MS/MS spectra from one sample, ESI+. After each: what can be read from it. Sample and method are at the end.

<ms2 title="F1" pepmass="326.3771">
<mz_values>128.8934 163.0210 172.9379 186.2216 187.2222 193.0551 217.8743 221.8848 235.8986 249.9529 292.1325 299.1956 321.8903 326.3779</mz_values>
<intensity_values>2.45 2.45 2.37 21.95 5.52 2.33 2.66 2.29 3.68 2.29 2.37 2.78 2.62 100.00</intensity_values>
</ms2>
Tentatively Didecyl-dimethylammonium, CCCCCCCCCC[N+](C)(C)CCCCCCCCCC or a related isomer (C22H48N, [M]+). RT 636 s.

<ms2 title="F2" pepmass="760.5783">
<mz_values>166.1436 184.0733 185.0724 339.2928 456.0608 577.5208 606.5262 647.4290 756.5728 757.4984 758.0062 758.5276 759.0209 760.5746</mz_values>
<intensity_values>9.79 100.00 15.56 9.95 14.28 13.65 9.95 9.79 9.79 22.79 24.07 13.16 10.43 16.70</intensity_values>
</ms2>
Ion C42H83NO8P+, likely [M+H]+ of C42H82NO8P; structure open. RT 749 s.
Peak formulas, by exact mass: m/z 184.0733 C5H15NO4P+ | m/z 760.5746 C42H83NO8P+ (precursor)

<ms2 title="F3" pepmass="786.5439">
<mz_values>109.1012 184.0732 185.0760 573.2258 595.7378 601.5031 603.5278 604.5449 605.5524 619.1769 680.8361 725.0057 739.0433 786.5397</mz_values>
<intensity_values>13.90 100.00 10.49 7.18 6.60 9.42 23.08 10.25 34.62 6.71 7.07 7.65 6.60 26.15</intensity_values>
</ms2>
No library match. No formula scored well. Low-mass fragments fit 109.1012 C8H13+. RT 760 s.

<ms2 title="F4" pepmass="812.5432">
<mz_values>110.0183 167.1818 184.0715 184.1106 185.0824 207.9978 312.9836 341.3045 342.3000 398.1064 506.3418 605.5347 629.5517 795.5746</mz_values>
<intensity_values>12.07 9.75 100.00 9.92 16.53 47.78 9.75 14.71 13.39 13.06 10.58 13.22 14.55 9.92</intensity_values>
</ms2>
Ion C44H79NO10P+, likely [M+H]+ of C44H78NO10P; structure open. Class: Glycerophospholipids. RT 770 s.
Peak formulas, by exact mass: m/z 184.0715 C5H15NO4P+ | m/z 184.1106 C13H14N+ | m/z 341.3045 C21H41O3+ | m/z 342.3000 C20H40NO3+ | m/z 629.5517 C41H73O4+ loss of C3H6NO6P

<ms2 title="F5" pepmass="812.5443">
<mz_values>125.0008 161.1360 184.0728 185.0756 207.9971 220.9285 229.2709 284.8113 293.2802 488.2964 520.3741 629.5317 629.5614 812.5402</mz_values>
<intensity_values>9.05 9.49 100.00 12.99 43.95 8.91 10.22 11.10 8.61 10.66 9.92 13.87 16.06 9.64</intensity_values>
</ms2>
Probably PC 36:5;O2, C44H78NO10P, as [M+H]+. RT 776 s.
Peak formulas, by exact mass: m/z 184.0728 C5H15NO4P+ | m/z 293.2802 C20H37O+ | m/z 520.3741 C27H55NO6P+ | m/z 629.5317 C37H73O7+ loss of C7H6NO3P | m/z 812.5402 C44H79NO10P+ (precursor)

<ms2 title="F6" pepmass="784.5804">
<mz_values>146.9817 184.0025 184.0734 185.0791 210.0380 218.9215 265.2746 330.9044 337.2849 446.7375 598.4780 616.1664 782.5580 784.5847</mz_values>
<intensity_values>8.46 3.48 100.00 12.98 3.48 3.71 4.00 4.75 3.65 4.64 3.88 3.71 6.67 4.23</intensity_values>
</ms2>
Ion C44H83NO8P+, likely [M+H]+ of C44H82NO8P; structure open. Class: Glycerophospholipids. RT 808 s.

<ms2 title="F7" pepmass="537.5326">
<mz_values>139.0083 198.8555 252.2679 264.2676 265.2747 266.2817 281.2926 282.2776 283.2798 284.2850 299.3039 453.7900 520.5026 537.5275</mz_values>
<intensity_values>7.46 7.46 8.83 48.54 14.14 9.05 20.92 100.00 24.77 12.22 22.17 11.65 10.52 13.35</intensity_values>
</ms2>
Best ion formula, uncertain: C34H69N2O2+. RT 835 s.
Structure candidates for C34H68N2O2 [M+H]+, most likely first: N-[2-(hexadecanoylamino)ethyl]hexadecanamide, CCCCCCCCCCCCCCCC(=O)NCCNC(=O)CCCCCCCCCCCCCCC (22%) | not listed (78%)
Peak formulas, by exact mass: m/z 252.2679 C17H34N+ | m/z 264.2676 C18H34N+ | m/z 266.2817 C18H36N+ | m/z 281.2926 C18H37N2+ | m/z 282.2776 C18H36NO+ | m/z 299.3039 C18H39N2O+ | m/z 520.5026 C34H66NO2+ loss of NH3 | m/z 537.5275 C34H69N2O2+ (precursor)

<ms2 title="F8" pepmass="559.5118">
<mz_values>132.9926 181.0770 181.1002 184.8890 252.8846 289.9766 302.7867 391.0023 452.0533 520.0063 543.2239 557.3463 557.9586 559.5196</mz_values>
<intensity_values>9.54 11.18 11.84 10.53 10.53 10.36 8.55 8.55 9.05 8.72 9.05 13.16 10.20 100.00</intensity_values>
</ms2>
Best ion formula, uncertain: C34H68N2NaO2+. This ion alone may not settle the call. RT 839 s.

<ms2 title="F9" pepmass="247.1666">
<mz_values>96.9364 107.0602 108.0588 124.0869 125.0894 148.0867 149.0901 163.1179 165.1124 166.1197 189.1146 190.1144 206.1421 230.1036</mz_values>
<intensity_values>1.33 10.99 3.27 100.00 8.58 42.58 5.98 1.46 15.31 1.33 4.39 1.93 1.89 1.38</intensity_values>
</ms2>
Best ion formula, uncertain: C12H19N6+. RT 977 s.
Peak formulas, by exact mass: m/z 107.0602 C6H7N2+ loss of C6H12N4 | m/z 124.0869 C6H10N3+ loss of C6H9N3 | m/z 148.0867 C8H10N3+ loss of C4H9N3 | m/z 165.1124 C8H13N4+ loss of C4H6N2

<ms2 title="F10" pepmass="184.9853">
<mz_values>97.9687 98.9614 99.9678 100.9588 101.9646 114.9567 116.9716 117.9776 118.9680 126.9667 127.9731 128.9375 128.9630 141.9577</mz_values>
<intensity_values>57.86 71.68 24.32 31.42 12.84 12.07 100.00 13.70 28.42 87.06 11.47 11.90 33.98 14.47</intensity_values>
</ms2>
Likely inorganic or metal-containing ion. RT 982 s.

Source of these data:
Organism or sample type: Homo sapiens
MS platform: maXis
Method: aqueous extract, maXis
Material: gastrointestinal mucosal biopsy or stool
Study: Human dataset
Repository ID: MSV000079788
